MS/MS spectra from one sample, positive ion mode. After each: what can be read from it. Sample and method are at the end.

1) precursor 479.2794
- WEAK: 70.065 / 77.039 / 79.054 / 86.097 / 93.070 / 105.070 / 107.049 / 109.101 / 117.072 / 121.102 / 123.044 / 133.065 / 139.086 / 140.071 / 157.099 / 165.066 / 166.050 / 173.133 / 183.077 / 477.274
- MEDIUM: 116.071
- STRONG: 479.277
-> Small ions: 173.133 C13H17+, 140.071 C7H10NO2+, 123.044 C7H7O2+, 121.102 C9H13+, 116.071 C5H10NO2+, 109.101 C8H13+, 107.049 C7H7O+, 105.070 C8H9+, 93.070 C7H9+, 86.097 C5H12N+, 79.054 C6H7+, 77.039 C6H5+, 70.065 C4H8N+. Commonly read as 86.097 (leucine or isoleucine immonium), 70.065 (proline immonium), though other structures fit. Eluted at 967 s.

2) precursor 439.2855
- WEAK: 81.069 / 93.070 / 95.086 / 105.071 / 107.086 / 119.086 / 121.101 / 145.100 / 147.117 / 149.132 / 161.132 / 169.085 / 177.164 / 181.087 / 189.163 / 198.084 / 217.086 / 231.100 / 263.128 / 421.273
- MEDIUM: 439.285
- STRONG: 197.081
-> Small ions: 161.132 C12H17+, 149.132 C11H17+, 147.117 C11H15+, 121.101 C9H13+, 119.086 C9H11+, 107.086 C8H11+, 95.086 C7H11+, 93.070 C7H9+, 81.069 C6H9+. Eluted at 969 s.

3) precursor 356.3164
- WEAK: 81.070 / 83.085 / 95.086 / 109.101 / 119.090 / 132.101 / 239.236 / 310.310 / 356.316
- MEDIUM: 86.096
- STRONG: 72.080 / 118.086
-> C21H42NO3+; most likely C21H41NO3 as [M+H]+. No structure assigned. Likely class: Carboxylic acids and derivatives. Eluted at 971 s.
Peak formulas, by exact mass: 356.316 C21H42NO3+ precursor; 310.310 C20H40NO+; 132.101 C6H14NO2+; 118.086 C5H12NO2+; 95.086 C7H11+; 86.096 C5H12N+; 81.070 C6H9+; 72.080 C4H10N+
Structure candidates for C21H41NO3 [M+H]+, most likely first: 0.30 N-Palmitoyl valine, CCCCCCCCCCCCCCCC(=O)NC(C(=O)O)C(C)C; 0.04 2-(hexadecanoylamino)pentanoic acid, CCCCCCCCCCCCCCCC(=O)NC(CCC)C(=O)O; 0.66 not listed

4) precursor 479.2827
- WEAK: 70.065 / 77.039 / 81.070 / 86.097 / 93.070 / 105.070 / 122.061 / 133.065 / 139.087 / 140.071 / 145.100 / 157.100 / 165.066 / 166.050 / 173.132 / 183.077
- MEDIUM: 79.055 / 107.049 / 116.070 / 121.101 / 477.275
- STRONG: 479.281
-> Small ions: 173.132 C13H17+, 145.100 C11H13+, 140.071 C7H10NO2+, 139.087 C7H11N2O+, 122.061 C7H8NO+, 121.101 C9H13+, 116.070 C5H10NO2+, 107.049 C7H7O+, 105.070 C8H9+, 93.070 C7H9+, 86.097 C5H12N+, 81.070 C6H9+, 79.055 C6H7+, 77.039 C6H5+, 70.065 C4H8N+. Commonly read as 86.097 (leucine or isoleucine immonium), 70.065 (proline immonium), though other structures fit. Eluted at 975 s.

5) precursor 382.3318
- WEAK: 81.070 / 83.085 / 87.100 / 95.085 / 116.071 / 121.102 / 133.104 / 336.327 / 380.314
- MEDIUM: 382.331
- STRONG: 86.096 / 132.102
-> C23H44NO3+; most likely C23H43NO3 as [M+H]+. No structure assigned. Likely class: Carboxylic acids and derivatives. Eluted at 977 s.
Peak formulas, by exact mass: 382.331 C23H44NO3+ precursor; 336.327 C22H42NO+; 132.102 C6H14NO2+; 116.071 C5H10NO2+; 86.096 C5H12N+; 83.085 C6H11+

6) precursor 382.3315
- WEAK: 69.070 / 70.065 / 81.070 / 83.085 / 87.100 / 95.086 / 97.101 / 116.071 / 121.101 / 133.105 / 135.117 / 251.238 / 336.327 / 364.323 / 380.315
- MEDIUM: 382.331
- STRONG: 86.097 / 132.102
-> C23H44NO3+; most likely C23H43NO3 as [M+H]+. No structure assigned. Eluted at 978 s.
Peak formulas, by exact mass: 382.331 C23H44NO3+ precursor; 336.327 C22H42NO+; 132.102 C6H14NO2+; 116.071 C5H10NO2+; 86.097 C5H12N+

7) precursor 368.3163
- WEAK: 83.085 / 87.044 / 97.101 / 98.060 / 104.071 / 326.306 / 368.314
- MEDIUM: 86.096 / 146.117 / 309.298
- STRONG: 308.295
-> [M+H]+ of C22H41NO3; a weak lead is 2-[[(Z)-octadec-9-enoyl]amino]ethyl acetate, CCCCCCCCC=CCCCCCCCC(=O)NCCOC(C)=O or something close to it. Likely class: Fatty Acyls. Eluted at 987 s.
Peak formulas, by exact mass: 368.314 C22H42NO3+ precursor; 326.306 C20H40NO2+; 308.295 C20H38NO+; 146.117 C7H16NO2+; 104.071 C4H10NO2+; 87.044 C4H7O2+; 86.096 C5H12N+
Structure candidates for C22H41NO3 [M+H]+, most likely first: 0.59 2-[[(Z)-octadec-9-enoyl]amino]ethyl acetate, CCCCCCCCC=CCCCCCCCC(=O)NCCOC(C)=O; 0.41 not listed

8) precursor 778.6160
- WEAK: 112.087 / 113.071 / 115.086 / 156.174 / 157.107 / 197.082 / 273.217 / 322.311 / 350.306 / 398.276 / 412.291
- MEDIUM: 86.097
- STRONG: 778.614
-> Small ions: 156.174 C10H22N+, 115.086 C5H11N2O+, 113.071 C5H9N2O+, 112.087 C5H10N3+, 86.097 C5H12N+. Commonly read as 86.097 (leucine or isoleucine immonium), though other structures fit. Eluted at 987 s.

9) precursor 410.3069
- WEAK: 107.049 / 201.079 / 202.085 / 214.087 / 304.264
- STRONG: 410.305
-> Tentative composition C27H40NO2+. Eluted at 988 s.
Peak formulas, by exact mass: 410.305 C27H40NO2+ precursor; 304.264 C20H34NO+; 214.087 C13H12NO2+; 201.079 C12H11NO2+•; 107.049 C7H7O+

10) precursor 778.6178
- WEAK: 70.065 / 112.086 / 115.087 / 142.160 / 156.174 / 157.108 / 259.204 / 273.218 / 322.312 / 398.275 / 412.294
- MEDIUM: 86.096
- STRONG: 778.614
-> Small ions: 157.108 C6H13N4O+, 156.174 C10H22N+, 115.087 C5H11N2O+, 112.086 C5H10N3+, 86.096 C5H12N+, 70.065 C4H8N+. Commonly read as 86.096 (leucine or isoleucine immonium), 70.065 (proline immonium), though other structures fit. Eluted at 989 s.

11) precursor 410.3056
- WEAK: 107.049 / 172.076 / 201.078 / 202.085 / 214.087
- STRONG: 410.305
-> Tentative composition C27H40NO2+. Eluted at 990 s.
Peak formulas, by exact mass: 410.305 C27H40NO2+ precursor; 214.087 C13H12NO2+; 201.078 C12H11NO2+•; 172.076 C11H10NO+; 107.049 C7H7O+

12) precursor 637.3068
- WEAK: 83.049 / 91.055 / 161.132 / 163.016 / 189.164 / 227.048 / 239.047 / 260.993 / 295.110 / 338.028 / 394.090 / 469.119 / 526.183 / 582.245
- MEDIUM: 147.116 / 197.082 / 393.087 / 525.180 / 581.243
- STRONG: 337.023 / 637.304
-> C33H51O8P2+; most likely C33H50O8P2 as [M+H]+. No structure assigned. Likely class: Organic phosphoric acids and derivatives. Eluted at 1003 s.
Peak formulas, by exact mass: 637.304 C33H51O8P2+ precursor; 581.243 C29H43O8P2+; 525.180 C25H35O8P2+; 469.119 C21H27O8P2+; 393.087 C15H23O8P2+; 337.023 C11H15O8P2+; 239.047 C11H12O4P+; 197.082 C10H13O4+; 189.164 C14H21+; 163.016 C5H8O4P+; 161.132 C12H17+; 147.116 C11H15+; 91.055 C7H7+; 83.049 C5H7O+
Structure candidates for C33H50O8P2 [M+H]+, most likely first: 0.48 CC(C)(C)c1ccc(OP2(=O)OCC3(CO2)COP(=O)(Oc2ccc(C(C)(C)C)cc2C(C)(C)C)OC3)c(C(C)(C)C)c1; 0.52 not listed

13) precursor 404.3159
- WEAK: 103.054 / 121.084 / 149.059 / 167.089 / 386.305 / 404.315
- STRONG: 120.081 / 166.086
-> [M+H]+ of C25H41NO3; probably Phe-C16:0, CCCCCCCCCCCCCCCC(=O)NC(Cc1ccccc1)C(=O)O or a near isomer. Likely class: Carboxylic acids and derivatives. Eluted at 1005 s.
Peak formulas, by exact mass: 404.315 C25H42NO3+ precursor; 386.305 C25H40NO2+; 166.086 C9H12NO2+; 149.059 C9H9O2+; 120.081 C8H10N+
Structure candidates for C25H41NO3 [M+H]+, most likely first: 0.89 Phe-C16:0, CCCCCCCCCCCCCCCC(=O)NC(Cc1ccccc1)C(=O)O; 0.11 not listed

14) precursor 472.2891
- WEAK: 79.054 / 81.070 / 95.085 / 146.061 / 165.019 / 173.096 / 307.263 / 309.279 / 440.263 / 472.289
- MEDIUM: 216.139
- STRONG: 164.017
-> Formula candidates: C22H43NNaO8+ 0.14. Neutral losses: CH4O to 440.263. Small ions: 95.085 C7H11+, 79.054 C6H7+. Eluted at 1011 s.

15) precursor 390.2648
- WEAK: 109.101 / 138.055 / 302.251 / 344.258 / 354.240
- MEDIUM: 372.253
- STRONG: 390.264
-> Tentative composition C23H36NO4+. Eluted at 1013 s.
Peak formulas, by exact mass: 390.264 C23H36NO4+ precursor; 372.253 C23H34NO3+; 344.258 C22H34NO2+; 138.055 C7H8NO2+; 109.101 C8H13+
Structure candidates for C23H35NO4 [M+H]+, most likely first: 0.11 CCC1CCC2(C)CN(CC)C3C4C(O)C2C13C1CC2CCC4(O)C1C(=O)O2; 0.89 not listed

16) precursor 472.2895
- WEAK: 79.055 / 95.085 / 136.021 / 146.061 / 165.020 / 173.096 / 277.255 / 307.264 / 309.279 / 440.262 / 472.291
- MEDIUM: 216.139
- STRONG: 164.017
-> Neutral losses: CH4O to 440.262. Small ions: 95.085 C7H11+, 79.055 C6H7+. Eluted at 1013 s.

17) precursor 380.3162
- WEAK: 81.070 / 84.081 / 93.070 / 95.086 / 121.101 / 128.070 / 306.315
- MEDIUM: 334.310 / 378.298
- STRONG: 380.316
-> The ion is C23H42NO3+. Eluted at 1016 s.
Peak formulas, by exact mass: 380.316 C23H42NO3+ precursor; 334.310 C22H40NO+; 306.315 C21H40N+; 128.070 C6H10NO2+; 121.101 C9H13+; 95.086 C7H11+; 93.070 C7H9+; 84.081 C5H10N+; 81.070 C6H9+

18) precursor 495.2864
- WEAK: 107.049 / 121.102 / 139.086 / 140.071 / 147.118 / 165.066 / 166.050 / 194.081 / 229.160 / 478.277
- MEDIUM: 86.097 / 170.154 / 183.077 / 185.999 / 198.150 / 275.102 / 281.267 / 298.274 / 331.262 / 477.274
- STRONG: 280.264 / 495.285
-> Tentative composition C29H39N2O5+. A better scan would help confirm this. Eluted at 1022 s.
Peak formulas, by exact mass: 495.285 C29H39N2O5+ precursor; 477.274 C29H37N2O4+; 331.262 C22H35O2+; 275.102 C14H15N2O4+; 198.150 C11H20NO2+; 194.081 C10H12NO3+; 183.077 C8H11N2O3+; 170.154 C10H20NO+; 166.050 C8H8NO3+; 165.066 C8H9N2O2+; 140.071 C7H10NO2+; 139.086 C7H11N2O+; 121.102 C9H13+; 107.049 C7H7O+; 86.097 C5H12N+
Structure candidates for C29H38N2O5 [M+H]+, most likely first: 0.11 Ikarugamycin epoxide, CCC1C(C)CC2C3CC4C=CC(O)=C5C(=O)NC(CCCNC(=O)C=CCC4C3C3OC3C12)C5=O; 0.09 Xanthobaccin C, CCC1CC2CC3C4CC=CC(=O)NCCCC5NC(=O)C(=C5O)C(=O)C=CC4CC(=O)C3C2C1C; 0.80 not listed

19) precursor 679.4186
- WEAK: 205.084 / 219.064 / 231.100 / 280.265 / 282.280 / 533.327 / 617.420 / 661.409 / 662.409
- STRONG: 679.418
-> C39H60NaO8+; most likely C39H60O8 as [M+Na]+. No structure assigned. A better scan would help confirm this. Eluted at 1024 s.
Peak formulas, by exact mass: 679.418 C39H60NaO8+ precursor; 661.409 C39H58NaO7+; 617.420 C38H58NaO5+; 231.100 C12H16NaO3+; 219.064 C10H12NaO4+; 205.084 C10H14NaO3+

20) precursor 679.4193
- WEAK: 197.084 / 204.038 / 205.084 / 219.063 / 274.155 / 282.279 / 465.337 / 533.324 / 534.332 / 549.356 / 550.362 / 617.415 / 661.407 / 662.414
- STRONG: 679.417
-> C39H60NaO8+; most likely C39H60O8 as [M+Na]+. No structure assigned. A better scan would help confirm this. Eluted at 1026 s.
Peak formulas, by exact mass: 679.417 C39H60NaO8+ precursor; 662.414 C39H59NaO7+•; 661.407 C39H58NaO7+; 617.415 C38H58NaO5+; 550.362 C33H51NaO5+•; 534.332 C32H47NaO5+•; 533.324 C32H46NaO5+; 465.337 C31H45O3+; 274.155 C15H23NaO3+•; 219.063 C10H12NaO4+; 205.084 C10H14NaO3+

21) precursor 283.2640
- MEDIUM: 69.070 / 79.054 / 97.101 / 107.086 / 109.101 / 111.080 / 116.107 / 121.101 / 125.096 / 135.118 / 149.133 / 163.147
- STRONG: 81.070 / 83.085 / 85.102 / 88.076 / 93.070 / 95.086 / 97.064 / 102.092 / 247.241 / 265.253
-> The ion is C18H35O2+. Eluted at 1032 s.
Peak formulas, by exact mass: 265.253 C18H33O+; 247.241 C18H31+; 149.133 C11H17+; 125.096 C8H13O+; 121.101 C9H13+; 111.080 C7H11O+; 109.101 C8H13+; 107.086 C8H11+; 97.101 C7H13+; 97.064 C6H9O+; 95.086 C7H11+; 93.070 C7H9+; 85.102 C6H13+; 83.085 C6H11+; 81.070 C6H9+; 79.054 C6H7+; 69.070 C5H9+

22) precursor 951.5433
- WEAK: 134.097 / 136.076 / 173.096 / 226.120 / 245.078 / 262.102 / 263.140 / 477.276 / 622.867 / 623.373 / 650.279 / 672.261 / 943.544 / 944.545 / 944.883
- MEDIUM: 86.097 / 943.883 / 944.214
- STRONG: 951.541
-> Small ions: 136.076 C8H10NO+, 134.097 C9H12N+, 86.097 C5H12N+. Commonly read as 136.076 (tyrosine immonium), 86.097 (leucine or isoleucine immonium), though other structures fit. Eluted at 1033 s.

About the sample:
Species: Pseudoalteromonas
Instrument: impact II
Preparation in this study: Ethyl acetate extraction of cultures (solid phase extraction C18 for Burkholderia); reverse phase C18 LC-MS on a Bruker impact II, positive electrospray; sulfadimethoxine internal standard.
This injection: extract: fresh (wet) material; material: bacterial culture from coral isolate
Repository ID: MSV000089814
